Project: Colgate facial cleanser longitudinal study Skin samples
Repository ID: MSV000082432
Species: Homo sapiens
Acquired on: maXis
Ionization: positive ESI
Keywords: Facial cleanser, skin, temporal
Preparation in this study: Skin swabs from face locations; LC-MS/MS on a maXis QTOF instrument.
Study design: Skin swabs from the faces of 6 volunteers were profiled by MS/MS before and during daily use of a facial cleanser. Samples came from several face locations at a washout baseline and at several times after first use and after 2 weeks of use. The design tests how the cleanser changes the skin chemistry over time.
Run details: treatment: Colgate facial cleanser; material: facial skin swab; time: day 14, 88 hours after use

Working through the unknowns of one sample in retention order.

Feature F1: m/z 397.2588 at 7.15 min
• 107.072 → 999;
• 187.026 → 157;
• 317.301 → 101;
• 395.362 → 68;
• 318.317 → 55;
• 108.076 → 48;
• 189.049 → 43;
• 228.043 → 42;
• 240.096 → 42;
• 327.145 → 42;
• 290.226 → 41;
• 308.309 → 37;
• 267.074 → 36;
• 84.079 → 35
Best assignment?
Tentative composition C19H41O6S+. A better scan would help confirm this. Some main peaks are unassigned, so the spectrum may be mixed.

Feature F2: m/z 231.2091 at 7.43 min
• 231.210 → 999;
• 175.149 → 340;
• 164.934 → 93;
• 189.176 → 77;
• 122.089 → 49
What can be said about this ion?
Ion formula C17H27+; adduct and structure open. A better scan would help confirm this. Confidence 0.93.
Annotated peaks: 231.210: C17H27+ (precursor) | 175.149: C13H19+ (loss of C4H8)

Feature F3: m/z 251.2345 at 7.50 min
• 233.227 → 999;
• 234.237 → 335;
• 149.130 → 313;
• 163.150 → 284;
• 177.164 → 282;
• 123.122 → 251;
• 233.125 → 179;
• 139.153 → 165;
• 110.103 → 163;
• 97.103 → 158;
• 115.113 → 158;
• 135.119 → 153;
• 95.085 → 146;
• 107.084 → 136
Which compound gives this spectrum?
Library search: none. No formula scored well. By mass alone: 115.113 C7H15O+.

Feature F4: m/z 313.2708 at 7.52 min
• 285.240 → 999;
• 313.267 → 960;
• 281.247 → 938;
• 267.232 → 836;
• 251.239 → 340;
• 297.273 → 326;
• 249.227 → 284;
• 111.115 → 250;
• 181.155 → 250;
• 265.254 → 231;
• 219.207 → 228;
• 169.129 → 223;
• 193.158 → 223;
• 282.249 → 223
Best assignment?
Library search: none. No formula scored well. Mass differences fit C2H4 to 285.240.

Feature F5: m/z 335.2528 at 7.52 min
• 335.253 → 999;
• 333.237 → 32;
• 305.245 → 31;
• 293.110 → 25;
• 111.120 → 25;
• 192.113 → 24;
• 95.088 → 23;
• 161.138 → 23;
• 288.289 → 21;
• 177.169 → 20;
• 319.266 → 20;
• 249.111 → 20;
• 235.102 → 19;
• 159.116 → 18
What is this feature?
Tentative composition C19H36NaO3+. This ion alone may not settle the call.

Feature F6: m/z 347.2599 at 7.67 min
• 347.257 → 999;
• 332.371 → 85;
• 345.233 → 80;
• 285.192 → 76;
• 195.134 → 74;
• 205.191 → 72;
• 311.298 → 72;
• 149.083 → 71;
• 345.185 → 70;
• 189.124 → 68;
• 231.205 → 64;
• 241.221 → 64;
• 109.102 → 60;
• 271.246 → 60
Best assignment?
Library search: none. No formula scored well. By mass alone: 109.102 C8H13+.

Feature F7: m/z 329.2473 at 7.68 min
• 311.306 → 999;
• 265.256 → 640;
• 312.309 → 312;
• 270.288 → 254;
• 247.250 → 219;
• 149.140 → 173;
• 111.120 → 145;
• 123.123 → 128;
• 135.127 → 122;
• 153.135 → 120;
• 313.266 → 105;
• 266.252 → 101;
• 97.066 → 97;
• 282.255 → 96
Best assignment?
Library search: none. No formula scored well.

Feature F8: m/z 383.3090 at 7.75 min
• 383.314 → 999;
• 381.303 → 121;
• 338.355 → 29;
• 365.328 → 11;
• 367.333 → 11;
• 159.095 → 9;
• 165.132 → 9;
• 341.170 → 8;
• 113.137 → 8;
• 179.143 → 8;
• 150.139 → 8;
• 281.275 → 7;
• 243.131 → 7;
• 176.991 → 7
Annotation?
Tentative composition C21H44NaO4+. This ion alone may not settle the call.
